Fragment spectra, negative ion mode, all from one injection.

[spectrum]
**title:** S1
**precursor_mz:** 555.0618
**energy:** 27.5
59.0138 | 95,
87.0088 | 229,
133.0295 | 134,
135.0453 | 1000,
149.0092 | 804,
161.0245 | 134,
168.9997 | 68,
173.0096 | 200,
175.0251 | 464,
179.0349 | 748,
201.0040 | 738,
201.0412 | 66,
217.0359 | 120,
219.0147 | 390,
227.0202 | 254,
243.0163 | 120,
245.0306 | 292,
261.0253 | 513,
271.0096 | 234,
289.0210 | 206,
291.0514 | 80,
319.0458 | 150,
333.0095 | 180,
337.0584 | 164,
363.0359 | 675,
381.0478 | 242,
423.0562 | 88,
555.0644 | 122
Candidate ion formulas, none certain: C22H19O17- (97% of fragment height). Top candidate: [M-H]- of C22H20O17. Under C22H19O17-: main product ions: 423.0562 C18H15O12-, 381.0478 C16H13O11-, 363.0359 C16H11O10-, 333.0095 C11H9O12-, 319.0458 C15H11O8-, 291.0514 C14H11O7-, 289.0210 C10H9O10-, 271.0096 C10H7O9-, 261.0253 C9H9O9-, 245.0306 C9H9O8-, 227.0202 C9H7O7-, 219.0147 C7H7O8-, 217.0359 C8H9O7-, 201.0412 C8H9O6-, 201.0040 C7H5O7-, 179.0349 C9H7O4-, 175.0251 C6H7O6-, 173.0096 C6H5O6-, 168.9997 C3H5O8-, 161.0245 C9H5O3-, 149.0092 C4H5O6-, 135.0453 C8H7O2-, 133.0295 C8H5O2-, 87.0088 C3H3O3-, 59.0138 C2H3O2-.

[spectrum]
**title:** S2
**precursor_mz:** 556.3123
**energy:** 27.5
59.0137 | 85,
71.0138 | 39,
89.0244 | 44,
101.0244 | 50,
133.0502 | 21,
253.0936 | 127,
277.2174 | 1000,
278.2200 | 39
Candidate ion formulas, none certain: C28H46NO10- (87% of fragment height). Under C28H46NO10-: peaks explained: 277.2174 C18H29O2-, 253.0936 C9H17O8-, 101.0244 C4H5O3-, 89.0244 C3H5O3-, 59.0137 C2H3O2-.

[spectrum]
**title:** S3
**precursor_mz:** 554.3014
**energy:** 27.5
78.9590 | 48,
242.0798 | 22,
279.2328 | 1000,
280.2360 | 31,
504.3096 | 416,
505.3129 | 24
Likely the lipid LPC 18:2 (C26H50NO7P, [M+Cl]-). Estimated probability 0.71.
Assigned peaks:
279.2328: C18H31O2-

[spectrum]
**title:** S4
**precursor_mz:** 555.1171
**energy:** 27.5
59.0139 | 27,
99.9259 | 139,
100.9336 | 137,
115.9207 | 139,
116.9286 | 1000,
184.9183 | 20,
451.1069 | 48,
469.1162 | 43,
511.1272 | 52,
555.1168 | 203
Reads as inorganic or metal-containing ion. Estimated probability 0.80.

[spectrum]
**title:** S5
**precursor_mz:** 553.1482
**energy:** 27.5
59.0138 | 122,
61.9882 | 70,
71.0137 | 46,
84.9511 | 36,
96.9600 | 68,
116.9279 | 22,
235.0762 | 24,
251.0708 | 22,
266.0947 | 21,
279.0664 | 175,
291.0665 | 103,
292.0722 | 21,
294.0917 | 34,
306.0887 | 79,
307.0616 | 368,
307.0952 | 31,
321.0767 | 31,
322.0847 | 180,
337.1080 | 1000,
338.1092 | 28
Ion formula probably C26H30ClO11-. Estimated probability 0.89.
Assigned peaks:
59.0138: C2H3O2-
71.0137: C3H3O2-
279.0664: C17H11O4-
291.0665: C18H11O4-
322.0847: C19H14O5-•
337.1080: C20H17O5-

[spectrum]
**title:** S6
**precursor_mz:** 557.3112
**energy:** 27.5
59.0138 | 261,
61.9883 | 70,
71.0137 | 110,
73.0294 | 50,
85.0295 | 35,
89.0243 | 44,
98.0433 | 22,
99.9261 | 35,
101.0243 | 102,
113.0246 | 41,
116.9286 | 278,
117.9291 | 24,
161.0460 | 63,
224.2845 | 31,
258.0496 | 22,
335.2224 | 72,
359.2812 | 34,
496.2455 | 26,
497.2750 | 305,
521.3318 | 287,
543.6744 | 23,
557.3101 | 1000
Ion formula probably C26H50ClO10-.

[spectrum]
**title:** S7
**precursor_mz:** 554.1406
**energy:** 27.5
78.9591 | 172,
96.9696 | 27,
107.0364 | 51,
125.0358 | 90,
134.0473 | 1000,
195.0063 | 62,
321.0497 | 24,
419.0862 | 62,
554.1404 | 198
[M-H]- of C20H26N7O10P; a weak lead is Cc1cn(C2CC(O)C(COP(=O)(O)OC3CC(n4cnc5c(N)ncnc54)OC3CO)O2)c(=O)[nH]c1=O or something close to it. Estimated probability 0.52.
Candidates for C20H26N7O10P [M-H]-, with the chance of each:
Cc1cn(C2CC(OP(=O)(O)OCC3OC(n4cnc5c(N)ncnc54)CC3O)C(CO)O2)c(=O)[nH]c1=O 0.21
Cc1cn(C2CC(O)C(COP(=O)(O)OC3CC(n4cnc5c(N)ncnc54)OC3CO)O2)c(=O)[nH]c1=O 0.11
something else 0.68
Assigned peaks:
78.9591: O3P-
107.0364: C4H3N4-
125.0358: C5H5N2O2-
134.0473: C5H4N5-
195.0063: C5H8O6P-
554.1404: C20H25N7O10P- precursor

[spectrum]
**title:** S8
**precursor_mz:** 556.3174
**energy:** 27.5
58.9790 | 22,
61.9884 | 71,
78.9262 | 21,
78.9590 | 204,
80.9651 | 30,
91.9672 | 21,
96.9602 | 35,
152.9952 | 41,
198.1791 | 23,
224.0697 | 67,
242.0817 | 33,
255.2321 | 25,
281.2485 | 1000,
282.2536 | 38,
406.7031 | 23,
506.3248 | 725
A weak lead: LPC 18:1, C26H52NO7P, [M+Cl]-. Estimated probability 0.56.
Assigned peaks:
281.2485: C18H33O2-

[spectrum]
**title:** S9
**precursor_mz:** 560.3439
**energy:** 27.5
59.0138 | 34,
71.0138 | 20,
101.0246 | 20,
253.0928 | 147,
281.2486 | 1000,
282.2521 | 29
Candidate ion formulas, none certain: C28H50NO10- (78% of fragment height). Under C28H50NO10-: fragments: 281.2486 C18H33O2-, 253.0928 C9H17O8-.

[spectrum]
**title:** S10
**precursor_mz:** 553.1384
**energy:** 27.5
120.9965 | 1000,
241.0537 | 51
Candidate ion formulas, none certain: C25H29O12S- (100% of fragment height); C27H26N2O9P- (100% of fragment height). Top candidate: [M-H]- of C25H30O12S. Under C25H29O12S-: peaks explained: 241.0537 C11H13O4S-, 120.9965 C3H5O3S-.

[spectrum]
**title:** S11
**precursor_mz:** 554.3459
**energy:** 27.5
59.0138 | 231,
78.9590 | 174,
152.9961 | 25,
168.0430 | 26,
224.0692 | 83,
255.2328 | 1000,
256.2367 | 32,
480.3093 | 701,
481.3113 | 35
Likely the lipid LPC 16:0 (C24H50NO7P, [M+CH3COO]-). Estimated probability 0.76.
Assigned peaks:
59.0138: C2H3O2-
78.9590: O3P-
224.0692: C7H15NO5P-
255.2328: C16H31O2-
480.3093: C23H47NO7P- (C3H6O2 lost)

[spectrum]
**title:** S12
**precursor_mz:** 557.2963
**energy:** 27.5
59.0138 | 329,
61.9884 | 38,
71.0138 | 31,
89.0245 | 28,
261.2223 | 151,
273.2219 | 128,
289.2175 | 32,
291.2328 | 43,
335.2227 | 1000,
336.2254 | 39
Likely formula C26H42O9 ([M+CH3COO]-, ion C28H45O11-). Class: Prenol lipids. Estimated probability 0.89.
Assigned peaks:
59.0138: C2H3O2-
261.2223: C18H29O-
273.2219: C19H29O-
291.2328: C19H31O2-
335.2227: C20H31O4-

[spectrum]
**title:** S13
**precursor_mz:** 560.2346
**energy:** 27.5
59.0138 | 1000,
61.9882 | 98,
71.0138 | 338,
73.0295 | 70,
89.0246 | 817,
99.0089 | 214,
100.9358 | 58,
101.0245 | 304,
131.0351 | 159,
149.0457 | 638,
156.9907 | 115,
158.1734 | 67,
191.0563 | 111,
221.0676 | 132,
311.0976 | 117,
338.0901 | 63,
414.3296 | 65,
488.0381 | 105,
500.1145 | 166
Ion formula probably C25H38NO13-. Estimated probability 0.63.
Assigned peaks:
59.0138: C2H3O2-
71.0138: C3H3O2-
73.0295: C3H5O2-
89.0246: C3H5O3-
99.0089: C4H3O3-
101.0245: C4H5O3-
131.0351: C5H7O4-
149.0457: C5H9O5-
191.0563: C7H11O6-
221.0676: C8H13O7-

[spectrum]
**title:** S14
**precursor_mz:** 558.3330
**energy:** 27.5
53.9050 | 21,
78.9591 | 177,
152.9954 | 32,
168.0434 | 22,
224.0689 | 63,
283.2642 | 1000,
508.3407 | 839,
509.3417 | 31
Likely the lipid LPC 18:0 (C26H54NO7P, [M+Cl]-). Estimated probability 0.85.
Assigned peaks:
283.2642: C18H35O2-

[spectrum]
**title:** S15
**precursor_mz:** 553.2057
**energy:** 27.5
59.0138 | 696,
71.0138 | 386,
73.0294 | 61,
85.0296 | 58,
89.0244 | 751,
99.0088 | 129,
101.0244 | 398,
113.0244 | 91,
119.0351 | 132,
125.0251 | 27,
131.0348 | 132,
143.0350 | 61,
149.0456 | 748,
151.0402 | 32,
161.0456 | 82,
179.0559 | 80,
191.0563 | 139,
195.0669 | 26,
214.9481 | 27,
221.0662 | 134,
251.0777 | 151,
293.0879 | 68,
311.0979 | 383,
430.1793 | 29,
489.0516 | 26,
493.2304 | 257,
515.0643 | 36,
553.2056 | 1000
Likely formula C24H38O12 ([M+Cl]-, ion C24H38ClO12-). Estimated probability 0.76.
Candidates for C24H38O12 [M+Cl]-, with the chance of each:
CC(=O)C=CC12OC1(C)CC(OC1OC(COC3OCC(O)(CO)C3O)C(O)C(O)C1O)CC2(C)C 0.19
CC(=O)C=C=C1C(C)(C)CC(O)CC1(C)OC1OC(COC2OCC(O)(CO)C2O)C(O)C(O)C1O 0.09
something else 0.72
Assigned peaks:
59.0138: C2H3O2-
71.0138: C3H3O2-
73.0294: C3H5O2-
85.0296: C4H5O2-
89.0244: C3H5O3-
99.0088: C4H3O3-
101.0244: C4H5O3-
113.0244: C5H5O3-
119.0351: C4H7O4-
131.0348: C5H7O4-
143.0350: C6H7O4-
149.0456: C5H9O5-
151.0402: C8H7O3-
161.0456: C6H9O5-
179.0559: C6H11O6-
191.0563: C7H11O6-
221.0662: C8H13O7-
251.0777: C9H15O8-
293.0879: C11H17O9-
311.0979: C11H19O10-
493.2304: C22H37O12- (C2HCl lost)
553.2056: C24H38ClO12- precursor

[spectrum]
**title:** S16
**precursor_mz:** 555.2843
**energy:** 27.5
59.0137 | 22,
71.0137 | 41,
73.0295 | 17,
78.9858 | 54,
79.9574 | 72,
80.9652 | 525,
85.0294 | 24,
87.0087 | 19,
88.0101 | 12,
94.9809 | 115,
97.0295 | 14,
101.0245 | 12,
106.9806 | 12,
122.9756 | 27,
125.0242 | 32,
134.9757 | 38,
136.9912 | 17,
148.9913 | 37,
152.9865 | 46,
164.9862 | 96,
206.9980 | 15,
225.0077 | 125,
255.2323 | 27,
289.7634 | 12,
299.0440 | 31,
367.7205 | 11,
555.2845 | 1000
A weak lead: SQMG 16:0, C25H48O11S, [M-H]-. Estimated probability 0.62.
Assigned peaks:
59.0137: C2H3O2-
71.0137: C3H3O2-
78.9858: CH3O2S-
80.9652: HO3S-
85.0294: C4H5O2-
94.9809: CH3O3S-
122.9756: C2H3O4S-
125.0242: C6H5O3-
134.9757: C3H3O4S-
148.9913: C4H5O4S-
152.9865: C3H5O5S-
164.9862: C4H5O5S-
225.0077: C6H9O7S-
299.0440: C9H15O9S-
555.2845: C25H47O11S- precursor

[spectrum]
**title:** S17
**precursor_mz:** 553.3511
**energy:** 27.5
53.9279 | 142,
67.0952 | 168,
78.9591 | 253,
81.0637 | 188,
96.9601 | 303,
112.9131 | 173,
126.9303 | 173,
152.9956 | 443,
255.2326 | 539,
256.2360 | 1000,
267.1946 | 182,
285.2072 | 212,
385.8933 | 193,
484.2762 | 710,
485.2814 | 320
Ion formula probably C27H54O9P-. Some main peaks are unassigned, so the spectrum may be mixed.

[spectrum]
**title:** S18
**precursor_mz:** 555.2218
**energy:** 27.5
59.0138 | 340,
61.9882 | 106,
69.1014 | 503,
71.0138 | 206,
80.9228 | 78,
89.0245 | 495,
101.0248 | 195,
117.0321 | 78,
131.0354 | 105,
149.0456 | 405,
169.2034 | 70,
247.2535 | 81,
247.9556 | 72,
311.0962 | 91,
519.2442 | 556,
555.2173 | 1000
Fragments with one fitting formula: 149.0456 C5H9O5-, 131.0354 C5H7O4-, 101.0248 C4H5O3-, 89.0245 C3H5O3-, 71.0138 C3H3O2-, 59.0138 C2H3O2-.

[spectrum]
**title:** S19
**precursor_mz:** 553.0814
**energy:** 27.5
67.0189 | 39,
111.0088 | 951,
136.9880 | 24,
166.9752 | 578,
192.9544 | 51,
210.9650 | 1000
Reads as inorganic or metal-containing ion. Estimated probability 0.80.

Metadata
Organism listed for the study: Sagittaria trifolia
Acquired on: Q Exactive
Project: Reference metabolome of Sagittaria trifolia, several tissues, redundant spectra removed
